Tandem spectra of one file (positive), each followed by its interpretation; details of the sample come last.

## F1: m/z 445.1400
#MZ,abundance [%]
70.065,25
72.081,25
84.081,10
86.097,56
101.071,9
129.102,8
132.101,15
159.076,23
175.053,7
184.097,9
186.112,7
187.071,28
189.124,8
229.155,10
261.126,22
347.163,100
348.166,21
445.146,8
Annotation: Ion formula probably C15H30N2O9PS+. (p = 0.71). It comes off at 1.5 min.
Peak formulas, by exact mass: 70.065: C4H8N+; 72.081: C4H10N+; 84.081: C5H10N+; 86.097: C5H12N+; 101.071: C4H9N2O+; 129.102: C6H13N2O+; 132.101: C6H14NO2+; 159.076: C6H11N2O3+; 184.097: C9H14NO3+; 186.112: C9H16NO3+; 189.124: C8H17N2O3+; 229.155: C11H21N2O3+; 261.126: C11H21N2O3S+ (loss of C4H9O6P); 347.163: C15H27N2O5S+ (loss of H3PO4)

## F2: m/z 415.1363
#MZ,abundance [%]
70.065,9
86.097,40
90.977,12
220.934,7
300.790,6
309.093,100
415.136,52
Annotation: Fragments with one fitting formula: 86.097 C5H12N+, 70.065 C4H8N+. It comes off at 3.0 min.

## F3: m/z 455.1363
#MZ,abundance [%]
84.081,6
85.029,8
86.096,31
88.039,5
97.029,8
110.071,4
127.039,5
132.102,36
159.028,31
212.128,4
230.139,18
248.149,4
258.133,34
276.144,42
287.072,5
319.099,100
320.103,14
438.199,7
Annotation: Fragments with one fitting formula: 132.102 C6H14NO2+, 127.039 C6H7O3+, 97.029 C5H5O2+, 86.096 C5H12N+, 85.029 C4H5O2+, 84.081 C5H10N+. It comes off at 0.4 min.

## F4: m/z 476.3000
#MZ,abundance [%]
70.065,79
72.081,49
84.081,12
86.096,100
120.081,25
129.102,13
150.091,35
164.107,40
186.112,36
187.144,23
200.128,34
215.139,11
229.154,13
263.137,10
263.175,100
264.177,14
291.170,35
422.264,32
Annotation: Fragments with one fitting formula: 164.107 C10H14NO+, 120.081 C8H10N+, 86.096 C5H12N+, 84.081 C5H10N+, 72.081 C4H10N+, 70.065 C4H8N+. It comes off at 2.4 min.

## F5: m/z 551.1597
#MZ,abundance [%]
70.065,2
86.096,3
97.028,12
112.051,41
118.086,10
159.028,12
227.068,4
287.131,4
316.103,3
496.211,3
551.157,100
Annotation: Fragments with one fitting formula: 118.086 C5H12NO2+, 97.028 C5H5O2+, 86.096 C5H12N+, 70.065 C4H8N+. It comes off at 0.4 min.

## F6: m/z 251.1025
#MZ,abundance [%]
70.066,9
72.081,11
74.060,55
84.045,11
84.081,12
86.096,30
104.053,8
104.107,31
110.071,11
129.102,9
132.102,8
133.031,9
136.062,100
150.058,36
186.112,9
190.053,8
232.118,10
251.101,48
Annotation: Composition C12H15N2O4+; not identified further. Another ion of the same compound would help confirm this. It comes off at 0.4 min.

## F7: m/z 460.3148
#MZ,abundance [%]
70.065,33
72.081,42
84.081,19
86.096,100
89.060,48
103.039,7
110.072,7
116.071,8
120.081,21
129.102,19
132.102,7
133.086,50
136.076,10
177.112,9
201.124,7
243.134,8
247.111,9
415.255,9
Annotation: Fragments with one fitting formula: 136.076 C8H10NO+, 133.086 C6H13O3+, 132.102 C6H14NO2+, 129.102 C6H13N2O+, 120.081 C8H10N+, 116.071 C5H10NO2+, 103.039 C4H7O3+, 89.060 C4H9O2+, 86.096 C5H12N+, 84.081 C5H10N+, 72.081 C4H10N+, 70.065 C4H8N+. It comes off at 2.2 min.

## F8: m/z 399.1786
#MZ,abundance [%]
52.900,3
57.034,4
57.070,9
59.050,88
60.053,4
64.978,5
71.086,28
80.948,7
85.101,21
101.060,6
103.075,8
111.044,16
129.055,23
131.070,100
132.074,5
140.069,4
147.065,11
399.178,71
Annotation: Candidate ion formulas, none certain: C23H27O6+ (score 0.63, explains 77%). Under C23H27O6+: fragment formulas: 147.065 C6H11O4+, 131.070 C6H11O3+, 129.055 C6H9O3+, 111.044 C6H7O2+, 103.075 C5H11O2+, 101.060 C5H9O2+, 85.101 C6H13+, 71.086 C5H11+, 59.050 C3H7O+, 57.070 C4H9+. It comes off at 3.4 min.

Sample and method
Source: Mus musculus
Mass spectrometer: Q Exactive
Material: feces
Method: C18 UHPLC, Q Exactive, positive mode
Strain: C57BL/6N
Dataset: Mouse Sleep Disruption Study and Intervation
Keywords: Sleep Disruption
